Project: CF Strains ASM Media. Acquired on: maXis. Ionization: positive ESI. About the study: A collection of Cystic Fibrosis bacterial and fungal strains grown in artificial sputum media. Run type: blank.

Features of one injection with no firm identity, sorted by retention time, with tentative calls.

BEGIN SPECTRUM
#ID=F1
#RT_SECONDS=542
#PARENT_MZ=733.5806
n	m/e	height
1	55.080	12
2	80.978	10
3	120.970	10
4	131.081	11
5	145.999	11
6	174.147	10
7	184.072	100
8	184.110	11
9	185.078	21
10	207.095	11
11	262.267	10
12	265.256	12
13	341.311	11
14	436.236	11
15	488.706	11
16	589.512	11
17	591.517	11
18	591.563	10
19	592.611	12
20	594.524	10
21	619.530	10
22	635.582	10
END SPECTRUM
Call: A weak lead: PC O-32:2, C40H78NO7P, [M+NH4]+. This scan alone may not settle the call.

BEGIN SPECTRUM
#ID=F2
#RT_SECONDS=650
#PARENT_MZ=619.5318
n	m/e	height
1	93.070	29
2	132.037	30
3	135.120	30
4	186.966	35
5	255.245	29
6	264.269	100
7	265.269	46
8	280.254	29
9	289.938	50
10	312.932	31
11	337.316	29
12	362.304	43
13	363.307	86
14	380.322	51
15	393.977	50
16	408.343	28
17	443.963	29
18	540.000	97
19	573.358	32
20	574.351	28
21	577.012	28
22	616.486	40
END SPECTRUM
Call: Small ions: 93.070 C7H9+.

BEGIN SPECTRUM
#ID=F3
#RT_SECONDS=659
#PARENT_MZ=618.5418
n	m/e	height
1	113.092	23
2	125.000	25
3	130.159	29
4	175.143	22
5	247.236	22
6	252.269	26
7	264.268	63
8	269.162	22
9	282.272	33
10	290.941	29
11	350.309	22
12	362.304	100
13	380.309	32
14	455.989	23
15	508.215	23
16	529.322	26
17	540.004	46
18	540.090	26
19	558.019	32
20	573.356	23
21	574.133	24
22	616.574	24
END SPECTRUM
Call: Small ions: 130.159 C8H20N+.

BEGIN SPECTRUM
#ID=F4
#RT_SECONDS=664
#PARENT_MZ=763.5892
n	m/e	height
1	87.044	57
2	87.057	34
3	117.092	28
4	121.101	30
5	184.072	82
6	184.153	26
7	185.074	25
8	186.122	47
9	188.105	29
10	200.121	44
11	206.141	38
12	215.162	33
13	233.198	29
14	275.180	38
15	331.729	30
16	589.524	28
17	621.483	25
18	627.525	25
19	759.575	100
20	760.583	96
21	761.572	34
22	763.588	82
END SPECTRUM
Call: Small ions: 121.101 C9H13+, 87.044 C4H7O2+.

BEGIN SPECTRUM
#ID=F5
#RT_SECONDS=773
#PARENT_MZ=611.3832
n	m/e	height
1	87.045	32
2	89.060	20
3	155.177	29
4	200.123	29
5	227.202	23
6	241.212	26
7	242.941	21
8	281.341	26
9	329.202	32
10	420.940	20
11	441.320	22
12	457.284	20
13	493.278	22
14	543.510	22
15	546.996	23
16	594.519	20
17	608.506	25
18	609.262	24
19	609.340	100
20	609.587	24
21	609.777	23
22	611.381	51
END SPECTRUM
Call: Small ions: 89.060 C4H9O2+, 87.045 C4H7O2+. Often a marker: 89.060 (polyethylene glycol unit); isomers are possible.
